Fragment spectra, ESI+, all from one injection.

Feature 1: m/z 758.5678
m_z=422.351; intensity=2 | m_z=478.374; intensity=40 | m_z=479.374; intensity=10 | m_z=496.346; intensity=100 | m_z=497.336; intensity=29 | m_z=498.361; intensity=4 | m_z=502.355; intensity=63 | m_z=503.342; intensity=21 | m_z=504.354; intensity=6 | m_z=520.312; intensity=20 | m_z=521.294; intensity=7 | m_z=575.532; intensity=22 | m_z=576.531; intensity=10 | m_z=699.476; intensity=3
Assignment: Ion formula probably C42H81NO8P+. A better scan would help confirm this. RT = 13.2 min

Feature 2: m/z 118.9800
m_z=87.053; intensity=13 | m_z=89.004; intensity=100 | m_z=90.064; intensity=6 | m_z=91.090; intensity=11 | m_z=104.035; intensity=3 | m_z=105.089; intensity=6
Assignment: Reads as inorganic or metal-containing ion. A better scan would help confirm this. Estimated probability 0.78. RT = 13.2 min

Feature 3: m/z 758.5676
m_z=422.451; intensity=2 | m_z=478.414; intensity=39 | m_z=479.389; intensity=11 | m_z=496.421; intensity=100 | m_z=497.392; intensity=33; assignment=C26H58O6P+ | m_z=498.378; intensity=4 | m_z=502.379; intensity=70 | m_z=503.371; intensity=24 | m_z=504.394; intensity=5 | m_z=520.348; intensity=20 | m_z=521.376; intensity=6 | m_z=574.542; intensity=2 | m_z=575.569; intensity=24 | m_z=576.598; intensity=10 | m_z=698.593; intensity=2 | m_z=699.555; intensity=2
Assignment: Ion formula probably C42H81NO8P+. A better scan would help confirm this. Estimated probability 0.76. RT = 13.2 min

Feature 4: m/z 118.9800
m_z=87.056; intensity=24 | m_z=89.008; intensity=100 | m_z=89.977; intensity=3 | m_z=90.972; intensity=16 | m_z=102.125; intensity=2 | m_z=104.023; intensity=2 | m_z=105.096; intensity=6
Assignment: Reads as inorganic or metal-containing ion. A better scan would help confirm this. Estimated probability 0.78. RT = 13.2 min

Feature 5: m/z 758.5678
m_z=422.306; intensity=3 | m_z=478.395; intensity=41 | m_z=479.399; intensity=10 | m_z=496.357; intensity=100; assignment=C28H51NO4P+ | m_z=497.361; intensity=29 | m_z=498.382; intensity=5 | m_z=502.363; intensity=70; assignment=C27H53NO5P+ | m_z=503.352; intensity=23; assignment=C27H52O6P+ | m_z=504.356; intensity=5 | m_z=520.369; intensity=19 | m_z=521.336; intensity=7 | m_z=575.525; intensity=20 | m_z=576.517; intensity=9 | m_z=577.659; intensity=3 | m_z=698.640; intensity=2
Assignment: Ion formula probably C42H81NO8P+. A better scan would help confirm this. Estimated probability 0.76. RT = 13.2 min

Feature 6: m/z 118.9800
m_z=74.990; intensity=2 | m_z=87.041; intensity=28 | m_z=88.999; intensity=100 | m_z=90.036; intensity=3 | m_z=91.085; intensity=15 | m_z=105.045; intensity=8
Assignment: Reads as inorganic or metal-containing ion. A better scan would help confirm this. Estimated probability 0.78. RT = 13.2 min

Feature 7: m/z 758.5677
m_z=478.348; intensity=40 | m_z=479.348; intensity=11; assignment=C25H52O6P+ | m_z=496.340; intensity=100; assignment=C24H51NO7P+ | m_z=497.332; intensity=31 | m_z=498.307; intensity=5 | m_z=502.310; intensity=67 | m_z=503.313; intensity=22 | m_z=504.269; intensity=6; assignment=C24H43NO8P+ | m_z=520.316; intensity=20 | m_z=521.271; intensity=7 | m_z=575.523; intensity=25 | m_z=576.498; intensity=9; assignment=C36H66NO4+ loss of C6H15O4P | m_z=577.476; intensity=3 | m_z=698.528; intensity=3 | m_z=699.512; intensity=2
Assignment: Ion formula probably C42H81NO8P+. A better scan would help confirm this. Estimated probability 0.58. RT = 13.2 min

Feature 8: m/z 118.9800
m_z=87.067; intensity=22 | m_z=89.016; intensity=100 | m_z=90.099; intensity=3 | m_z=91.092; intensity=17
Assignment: Reads as inorganic or metal-containing ion. A better scan would help confirm this. Estimated probability 0.78. RT = 13.2 min

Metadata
Source: Homo sapiens
Instrument: LTQ Orbitrap Velos (Thermo Scientific)
Study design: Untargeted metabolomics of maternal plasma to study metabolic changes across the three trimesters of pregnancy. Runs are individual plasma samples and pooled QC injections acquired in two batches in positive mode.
Material: maternal plasma
Study: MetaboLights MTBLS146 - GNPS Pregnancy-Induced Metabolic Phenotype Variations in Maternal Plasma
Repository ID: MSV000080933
